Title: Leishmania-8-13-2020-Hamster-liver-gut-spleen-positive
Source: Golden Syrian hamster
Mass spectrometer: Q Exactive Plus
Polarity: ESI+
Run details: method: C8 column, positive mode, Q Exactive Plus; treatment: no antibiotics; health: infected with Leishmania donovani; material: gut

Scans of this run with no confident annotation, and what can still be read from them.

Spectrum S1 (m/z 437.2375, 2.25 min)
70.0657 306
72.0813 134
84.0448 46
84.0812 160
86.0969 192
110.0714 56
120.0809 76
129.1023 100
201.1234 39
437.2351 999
Ranked ion formulas (unconfirmed): C21H33N4O6+ (97% of fragment height). Small ions: 120.0809 C8H10N+, 110.0714 C5H8N3+, 86.0969 C5H12N+, 84.0812 C5H10N+, 84.0448 C4H6NO+, 72.0813 C4H10N+, 70.0657 C4H8N+. Commonly read as 120.0809 (phenylalanine immonium), 110.0714 (histidine immonium), 84.0812 (lysine or pipecolate immonium), though other structures fit.

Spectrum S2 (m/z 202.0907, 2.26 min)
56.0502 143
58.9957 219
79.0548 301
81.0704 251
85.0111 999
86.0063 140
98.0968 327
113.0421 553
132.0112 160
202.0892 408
Small ions: 98.0968 C6H12N+, 81.0704 C6H9+, 79.0548 C6H7+, 56.0502 C3H6N+.

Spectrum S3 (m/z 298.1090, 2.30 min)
56.0501 100 C3H6N+
70.0657 381 C4H8N+
84.0812 175 C5H10N+
86.0969 397 C5H12N+
110.0715 154
120.0807 122 C8H10N+
132.0112 154 C4H6NO2S+
136.0617 168 C4H10NO4+
220.1305 612 C11H19NNaO2+
298.1077 999 C12H21NNaO4S+ (precursor)
Tentatively 2-(7-carboxyheptyl)-1,3-thiazolidine-4-carboxylic acid, O=C(O)CCCCCCCC1NC(C(=O)O)CS1 (C12H21NO4S, [M+Na]+). This ion alone may not settle the call. Estimated probability 0.51.

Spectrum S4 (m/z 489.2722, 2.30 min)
70.0657 999 C4H8N+
72.0814 226 C4H10N+
84.0449 114 C4H6NO+
84.0813 258 C5H10N+
86.0969 731 C5H12N+
110.0715 296 C5H8N3+
129.1023 150 C6H13N2O+
133.0608 94 C4H9N2O3+
136.0758 131 C8H10NO+
201.1234 159 C9H17N2O3+
Likely formula C25H36N4O6 ([M+H]+, ion C25H37N4O6+). This scan alone may not settle the call. Estimated probability 0.76.
Candidates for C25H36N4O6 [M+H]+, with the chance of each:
0.08 CCC(C)C(NC(=O)C1CCCN1C(=O)C1CCCN1C(=O)C(N)Cc1ccc(O)cc1)C(=O)O (in silico)
0.03 CC(C)CC(NC(=O)C1CCCN1C(=O)C1CCCN1C(=O)C(N)Cc1ccc(O)cc1)C(=O)O (in silico)
0.89 something else

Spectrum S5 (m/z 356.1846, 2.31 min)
62.0608 465 C2H8NO+
70.0658 651 C4H8N+
81.0704 689 C6H9+
84.0813 320 C5H10N+
86.0969 506 C5H12N+
123.1168 253 C9H15+
295.1304 750
313.1404 452
320.1618 358
338.1724 999
Tentative composition C21H26NO4+. Estimated probability 0.89.

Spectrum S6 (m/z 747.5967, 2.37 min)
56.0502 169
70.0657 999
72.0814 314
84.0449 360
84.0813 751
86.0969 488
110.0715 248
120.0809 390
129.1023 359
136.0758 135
Small ions: 120.0809 C8H10N+, 110.0715 C5H8N3+, 86.0969 C5H12N+, 84.0813 C5H10N+, 84.0449 C4H6NO+, 72.0814 C4H10N+, 70.0657 C4H8N+, 56.0502 C3H6N+. Commonly read as 120.0809 (phenylalanine immonium), 110.0715 (histidine immonium), 86.0969 (leucine or isoleucine immonium), though other structures fit.

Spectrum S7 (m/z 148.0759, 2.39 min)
55.0186 13 C3H3O+
84.0449 44 C4H6NO+
94.0655 31 C6H8N+
102.0554 11
103.0544 13 C8H7+
106.0654 267 C7H8N+
120.0807 39 C8H10N+
130.0652 102 C9H8N+
148.0756 999 C9H10NO+ (precursor)
[M+H]+ of C9H9NO, probably O=C1CCc2ccccc2N1. Likely class: Quinolines and derivatives. Estimated probability 0.72.
Candidates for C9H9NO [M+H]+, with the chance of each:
0.72 O=C1CCc2ccccc2N1
0.28 something else

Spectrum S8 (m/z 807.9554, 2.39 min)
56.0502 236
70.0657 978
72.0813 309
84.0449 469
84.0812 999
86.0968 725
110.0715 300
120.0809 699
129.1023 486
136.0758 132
Small ions: 120.0809 C8H10N+, 110.0715 C5H8N3+, 86.0968 C5H12N+, 84.0812 C5H10N+, 84.0449 C4H6NO+, 72.0813 C4H10N+, 70.0657 C4H8N+, 56.0502 C3H6N+. Commonly read as 120.0809 (phenylalanine immonium), 110.0715 (histidine immonium), 86.0968 (leucine or isoleucine immonium), though other structures fit.
